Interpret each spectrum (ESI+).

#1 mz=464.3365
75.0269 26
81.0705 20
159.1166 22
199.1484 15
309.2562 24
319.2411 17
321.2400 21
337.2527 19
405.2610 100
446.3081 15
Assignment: Ion formula probably C27H46NO5+. It comes off at 5.3 min.

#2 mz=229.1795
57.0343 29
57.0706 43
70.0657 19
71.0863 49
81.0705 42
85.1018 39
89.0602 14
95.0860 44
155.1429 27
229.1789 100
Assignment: By mass alone: 95.0860 C7H11+, 89.0602 C4H9O2+, 85.1018 C6H13+, 81.0705 C6H9+, 71.0863 C5H11+, 57.0706 C4H9+, 57.0343 C3H5O+. Often a marker: 89.0602 (polyethylene glycol unit); isomers are possible. No confident formula. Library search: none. It comes off at 4.6 min.

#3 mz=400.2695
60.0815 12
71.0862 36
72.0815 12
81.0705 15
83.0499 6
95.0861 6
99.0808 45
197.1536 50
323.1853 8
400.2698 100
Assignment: Ion formula probably C21H38NO6+. (p = 0.66). It comes off at 4.0 min.
Peak assignments: m/z 60.0815 C3H10N+; m/z 71.0862 C5H11+; m/z 72.0815 C4H10N+; m/z 81.0705 C6H9+; m/z 83.0499 C5H7O+; m/z 95.0861 C7H11+; m/z 99.0808 C6H11O+; m/z 197.1536 C12H21O2+; m/z 323.1853 C18H27O5+ (loss of C3H11NO); m/z 400.2698 C21H38NO6+ (precursor)

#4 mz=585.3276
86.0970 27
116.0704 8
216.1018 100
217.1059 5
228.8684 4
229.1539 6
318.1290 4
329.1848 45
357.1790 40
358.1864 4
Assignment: By mass alone: 116.0704 C5H10NO2+, 86.0970 C5H12N+. Often a marker: 86.0970 (leucine or isoleucine immonium); isomers are possible. No confident formula. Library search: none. It comes off at 4.8 min.

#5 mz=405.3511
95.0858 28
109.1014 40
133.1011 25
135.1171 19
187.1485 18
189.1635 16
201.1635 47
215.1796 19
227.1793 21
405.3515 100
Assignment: Ion formula probably C30H45+. (p = 0.85). It comes off at 7.1 min.
Peak assignments: m/z 95.0858 C7H11+; m/z 109.1014 C8H13+; m/z 133.1011 C10H13+; m/z 135.1171 C10H15+; m/z 187.1485 C14H19+; m/z 189.1635 C14H21+; m/z 201.1635 C15H21+; m/z 215.1796 C16H23+ (loss of C14H22); m/z 227.1793 C17H23+ (loss of C13H22); m/z 405.3515 C30H45+ (precursor)

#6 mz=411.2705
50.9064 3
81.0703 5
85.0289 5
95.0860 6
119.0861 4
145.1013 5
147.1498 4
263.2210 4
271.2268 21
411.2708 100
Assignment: By mass alone: 147.1498 C7H19N2O+, 145.1013 C11H13+, 119.0861 C9H11+, 95.0860 C7H11+, 85.0289 C4H5O2+, 81.0703 C6H9+. Candidate ion formulas, none certain: C19H35N6O4+ (92% of fragment height). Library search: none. It comes off at 5.3 min.

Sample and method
Organism or sample type: Rattus norvegicus
Acquired on: Q Exactive
Method: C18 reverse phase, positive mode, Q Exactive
Latitude and longitude as deposited: 42.06 N, 87.67 W
Treatment: control diet
Material: feces
Extract: methanol-water methanol-water (1:1)
Time: time point 1
Strain: Sprague Dawley
Project: ONR Primary - Stool and Plasma
Tags: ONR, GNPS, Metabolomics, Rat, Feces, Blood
